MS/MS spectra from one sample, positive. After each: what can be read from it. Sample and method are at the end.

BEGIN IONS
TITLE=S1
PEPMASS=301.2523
81.0703 22 C6H9+
83.0857 23 C6H11+
95.0869 17
97.1012 40 C7H13+
107.0854 19 C8H11+
109.1034 16
111.1161 27 C8H15+
119.0849 15 C9H11+
121.1002 21
123.1163 18 C9H15+
133.1012 21 C10H13+
135.1167 31 C10H15+
137.1340 12
147.1167 25 C11H15+
149.1323 18 C11H17+
161.1324 17 C12H17+
163.1471 16 C12H19+
165.1276 13 C11H17O+
175.1493 14
187.1486 12 C14H19+
245.2242 21
263.2383 25
264.2372 22
281.2495 49
282.2516 13
283.2418 77 C21H31+ (loss of H2O)
284.2427 27
301.2523 100 precursor
END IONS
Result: Likely formula C21H32O ([M+H]+, ion C21H33O+). Estimated probability 0.76. tR 7.4 min.

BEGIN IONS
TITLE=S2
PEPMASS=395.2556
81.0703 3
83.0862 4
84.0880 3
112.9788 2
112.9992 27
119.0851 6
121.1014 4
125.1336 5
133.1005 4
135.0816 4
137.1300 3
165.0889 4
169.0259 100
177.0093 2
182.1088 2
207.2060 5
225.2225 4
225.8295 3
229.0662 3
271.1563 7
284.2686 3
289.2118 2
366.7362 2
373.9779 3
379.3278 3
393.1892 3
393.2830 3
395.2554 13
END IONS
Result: Low-mass fragments fit 119.0851 C9H11+. Formula candidates: C19H40O6P+, score 0.19. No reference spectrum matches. tR 8.0 min.

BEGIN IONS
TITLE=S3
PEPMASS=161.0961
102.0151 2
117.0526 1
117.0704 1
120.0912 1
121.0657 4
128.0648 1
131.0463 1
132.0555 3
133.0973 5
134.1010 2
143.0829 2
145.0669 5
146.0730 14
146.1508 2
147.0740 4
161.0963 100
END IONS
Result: Composition C11H13O+; not identified further. tR 7.5 min.

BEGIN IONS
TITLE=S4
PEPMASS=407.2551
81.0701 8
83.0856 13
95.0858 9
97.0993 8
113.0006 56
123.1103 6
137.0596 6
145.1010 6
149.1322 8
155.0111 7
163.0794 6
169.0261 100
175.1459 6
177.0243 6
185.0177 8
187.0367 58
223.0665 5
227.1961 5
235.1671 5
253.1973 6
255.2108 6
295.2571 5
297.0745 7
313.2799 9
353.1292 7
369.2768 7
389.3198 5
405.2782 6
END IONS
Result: Low-mass fragments fit 149.1322 C11H17+, 145.1010 C11H13+, 95.0858 C7H11+, 83.0856 C6H11+, 81.0701 C6H9+. Formula: undetermined. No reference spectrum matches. tR 7.9 min.

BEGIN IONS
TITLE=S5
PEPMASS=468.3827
97.0652 8 C6H9O+
121.1008 8 C9H13+
133.1009 11 C10H13+
135.1185 8
145.1007 7 C11H13+
159.1174 9 C12H15+
161.1326 10 C12H17+
173.1346 7
175.1504 14
177.1628 10 C13H21+
187.1478 7 C14H19+
189.1627 21
193.1584 15 C13H21O+
201.1632 20 C15H21+
203.1808 12
205.1581 43 C14H21O+
206.1622 7
207.1759 14
215.1775 11
219.1741 15 C15H23O+
221.1890 11 C15H25O+
229.1968 8
233.1895 23 C16H25O+
409.3477 26 C29H45O+ (loss of C2H5NO)
410.3535 7
427.2811 17
427.3573 100 C29H47O2+ (loss of C2H3N)
428.3593 29
END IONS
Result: Best ion formula, uncertain: C31H50NO2+. Another ion of the same compound would help confirm this. Estimated probability 0.82. tR 7.3 min.

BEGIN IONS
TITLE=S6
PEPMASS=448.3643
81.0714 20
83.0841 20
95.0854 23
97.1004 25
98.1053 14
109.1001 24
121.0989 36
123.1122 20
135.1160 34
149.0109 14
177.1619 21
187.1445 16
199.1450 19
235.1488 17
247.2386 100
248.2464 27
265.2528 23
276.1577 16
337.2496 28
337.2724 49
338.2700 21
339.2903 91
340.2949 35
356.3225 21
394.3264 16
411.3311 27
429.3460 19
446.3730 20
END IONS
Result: Low-mass fragments fit 95.0854 C7H11+. Formula: undetermined. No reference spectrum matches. tR 7.7 min.

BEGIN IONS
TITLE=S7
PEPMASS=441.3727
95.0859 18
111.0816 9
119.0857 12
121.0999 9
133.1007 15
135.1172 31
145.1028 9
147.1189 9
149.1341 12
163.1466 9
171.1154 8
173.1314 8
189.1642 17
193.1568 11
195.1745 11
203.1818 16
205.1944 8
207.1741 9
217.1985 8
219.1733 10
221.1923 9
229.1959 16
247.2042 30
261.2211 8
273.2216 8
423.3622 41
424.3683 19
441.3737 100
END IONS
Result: Composition C30H49O2+; not identified further. tR 7.9 min.

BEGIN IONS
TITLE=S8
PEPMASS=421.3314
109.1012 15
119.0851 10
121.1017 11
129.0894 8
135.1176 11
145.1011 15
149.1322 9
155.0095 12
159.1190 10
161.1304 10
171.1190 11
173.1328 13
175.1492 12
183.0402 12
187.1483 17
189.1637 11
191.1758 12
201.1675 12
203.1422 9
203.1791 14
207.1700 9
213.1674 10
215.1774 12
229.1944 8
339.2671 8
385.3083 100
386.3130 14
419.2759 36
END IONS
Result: Likely formula C26H44O4 ([M+H]+, ion C26H45O4+). tR 8.3 min.

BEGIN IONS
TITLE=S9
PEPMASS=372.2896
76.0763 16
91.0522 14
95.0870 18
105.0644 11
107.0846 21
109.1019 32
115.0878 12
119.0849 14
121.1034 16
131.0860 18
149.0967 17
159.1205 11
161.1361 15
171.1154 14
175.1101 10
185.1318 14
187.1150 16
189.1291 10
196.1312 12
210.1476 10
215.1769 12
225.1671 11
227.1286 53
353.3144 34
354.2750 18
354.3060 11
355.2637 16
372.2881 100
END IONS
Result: Composition C24H38NO2+; not identified further. tR 8.2 min.

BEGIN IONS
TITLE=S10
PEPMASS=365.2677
95.0469 3
119.0860 4 C9H11+
123.0443 100 C7H7O2+
124.0493 12
149.0209 3
149.0603 4 C9H9O2+
149.1377 3
165.0862 4
205.1582 4 C14H21O+
235.0965 4
235.1688 3
237.2204 3
289.1461 3
301.2395 3
307.1504 15
308.1568 4
316.2273 3
319.2653 12
320.2708 5
329.8878 3
347.2585 84 C22H35O3+ (loss of H2O)
348.2634 14
355.7621 3
357.8098 3
363.1857 3
363.2491 5
363.2945 3
365.2686 47 precursor
END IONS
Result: Best ion formula, uncertain: C22H37O4+. A better scan would help confirm this. Estimated probability 0.85. tR 7.6 min.

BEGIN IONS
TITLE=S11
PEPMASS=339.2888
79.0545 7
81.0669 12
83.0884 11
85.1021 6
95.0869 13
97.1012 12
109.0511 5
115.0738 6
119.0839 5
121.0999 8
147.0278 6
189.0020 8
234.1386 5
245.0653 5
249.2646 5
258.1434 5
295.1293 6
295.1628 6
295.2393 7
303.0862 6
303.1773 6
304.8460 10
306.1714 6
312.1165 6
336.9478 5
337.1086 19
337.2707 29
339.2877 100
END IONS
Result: Best ion formula, uncertain: C21H39O3+. A better scan would help confirm this. tR 7.7 min.

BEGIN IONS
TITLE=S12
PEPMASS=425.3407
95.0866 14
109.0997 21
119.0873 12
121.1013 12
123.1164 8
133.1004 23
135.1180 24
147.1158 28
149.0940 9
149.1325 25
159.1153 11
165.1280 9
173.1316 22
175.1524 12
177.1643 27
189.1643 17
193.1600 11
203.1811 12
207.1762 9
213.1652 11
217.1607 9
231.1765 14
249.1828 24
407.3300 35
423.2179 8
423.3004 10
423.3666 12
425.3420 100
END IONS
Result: Composition C29H45O2+; not identified further. tR 7.2 min.

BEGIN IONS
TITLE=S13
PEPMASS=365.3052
85.1030 3
123.0450 100 C7H7O2+
124.0479 8
149.1408 3
165.0928 3
190.9851 2
193.0866 2
239.0393 2
239.0884 3
263.2030 4
304.2689 2
305.2227 3
305.2527 3
307.1514 3
333.2401 25
334.2496 9
347.2935 33 C23H39O2+ (loss of H2O)
348.3053 10
363.2902 5
365.3056 40 precursor
END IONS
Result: Likely formula C23H40O3 ([M+H]+, ion C23H41O3+). A better scan would help confirm this. Estimated probability 0.77. tR 8.5 min.

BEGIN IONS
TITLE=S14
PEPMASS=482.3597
86.0977 4
95.0840 2
98.9843 6 H4O4P+
104.1072 34 C5H14NO+
125.0001 14 C2H6O4P+
155.0100 24 C3H8O5P+
165.0922 6
166.0614 2
173.0211 10 C3H10O6P+
181.0273 7
184.0726 31 C5H15NO4P+
191.1045 3
205.1175 4
229.0456 6
240.1001 8 C8H19NO5P+
247.0607 4
310.1454 2
313.2735 90 C19H37O3+
314.2777 9
339.2857 5
393.2329 3
425.3446 6
426.3423 5
443.3521 5
449.2668 7
467.2763 5
480.3454 100
482.3604 43 precursor
END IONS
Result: Composition C24H53NO6P+; not identified further. Likely class: Glycerophospholipids. Estimated probability 1.00. tR 7.5 min.

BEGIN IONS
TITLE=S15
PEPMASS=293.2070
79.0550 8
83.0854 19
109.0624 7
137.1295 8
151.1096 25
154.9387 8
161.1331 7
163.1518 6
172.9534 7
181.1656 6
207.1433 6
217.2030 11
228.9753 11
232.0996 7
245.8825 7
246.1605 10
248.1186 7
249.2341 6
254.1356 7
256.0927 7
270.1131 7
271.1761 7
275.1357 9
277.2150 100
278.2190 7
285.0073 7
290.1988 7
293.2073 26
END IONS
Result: Low-mass fragments fit 161.1331 C12H17+, 83.0854 C6H11+. Formula: undetermined. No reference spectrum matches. tR 7.7 min.

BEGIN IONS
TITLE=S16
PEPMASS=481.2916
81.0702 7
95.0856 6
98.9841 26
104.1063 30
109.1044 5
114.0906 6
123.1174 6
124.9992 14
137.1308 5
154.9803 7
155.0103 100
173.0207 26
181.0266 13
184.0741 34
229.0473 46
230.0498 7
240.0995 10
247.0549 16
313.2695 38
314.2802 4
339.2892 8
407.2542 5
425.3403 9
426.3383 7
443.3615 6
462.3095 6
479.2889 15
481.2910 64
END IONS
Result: Low-mass fragments fit 95.0856 C7H11+, 81.0702 C6H9+. Formula: undetermined. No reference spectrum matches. tR 7.6 min.

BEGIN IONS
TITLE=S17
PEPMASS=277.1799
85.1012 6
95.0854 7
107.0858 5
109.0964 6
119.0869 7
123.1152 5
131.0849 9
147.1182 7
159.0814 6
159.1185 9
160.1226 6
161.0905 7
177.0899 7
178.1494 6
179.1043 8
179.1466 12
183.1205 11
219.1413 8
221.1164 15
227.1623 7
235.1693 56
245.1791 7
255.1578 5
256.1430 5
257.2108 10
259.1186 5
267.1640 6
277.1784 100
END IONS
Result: Composition C17H25O3+; not identified further. tR 7.5 min.

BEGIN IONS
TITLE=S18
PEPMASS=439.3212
109.1029 22
119.0865 15
121.1009 25 C9H13+
123.1162 15 C9H15+
133.1012 16 C10H13+
135.1178 17 C10H15+
147.1170 20 C11H15+
149.1324 27 C11H17+
159.1160 22 C12H15+
161.1319 16 C12H17+
163.1478 22 C12H19+
173.1293 18
175.1496 29
177.1631 30 C13H21+
185.1321 15 C14H17+
189.1625 28
191.1806 17
199.1474 15 C15H19+
201.1629 40 C15H21+
203.1794 37 C15H23+
215.1810 16
229.1948 14 C17H25+
231.1757 20
391.3362 18
423.3618 30
425.3432 32
437.3397 100
439.3262 42
END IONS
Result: Best ion formula, uncertain: C29H43O3+. A better scan would help confirm this. Estimated probability 0.89. tR 7.3 min.

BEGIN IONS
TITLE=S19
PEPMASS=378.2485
111.0069 5 C5H3O3+
123.0440 3
129.0182 94 C5H5O4+
130.0222 5
139.0027 10
157.0117 9
185.0809 100 C9H13O4+
186.0853 8
213.0778 4
231.0871 2
259.1533 93 C13H23O5+
260.1609 6
261.1584 2
287.1496 10
288.1551 3
361.2221 34 C18H33O7+ (loss of NH3)
362.2241 5
END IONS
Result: [M+NH4]+ of C18H32O7, probably Tributyl citrate, CCCCOC(=O)CC(O)(CC(=O)OCCCC)C(=O)OCCCC. Likely class: Carboxylic acids and derivatives. Estimated probability 0.72. tR 7.8 min.
Possible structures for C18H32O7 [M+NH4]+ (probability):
- Tributyl citrate, CCCCOC(=O)CC(O)(CC(=O)OCCCC)C(=O)OCCCC (0.72)
- dibutyl 2-(1-butylperoxyethenyl)-2-hydroxybutanedioate, C=C(OOCCCC)C(O)(CC(=O)OCCCC)C(=O)OCCCC (0.08)
- tris(2-methylpropyl) 2-hydroxypropane-1,2,3-tricarboxylate, CC(C)COC(=O)CC(O)(CC(=O)OCC(C)C)C(=O)OCC(C)C (0.07)
- CCCCOC(=O)CC(O)(CC(=O)OCC(C)C)C(=O)OCCCC (0.04)
- tributyl 1-hydroxypropane-1,2,3-tricarboxylate, CCCCOC(=O)CC(C(=O)OCCCC)C(O)C(=O)OCCCC (0.03)
- other (0.06)

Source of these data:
Species: Mus musculus
Mass spectrometer: maXis
This injection: treatment: poly I:C, no Streptococcus; material: cecum
Project: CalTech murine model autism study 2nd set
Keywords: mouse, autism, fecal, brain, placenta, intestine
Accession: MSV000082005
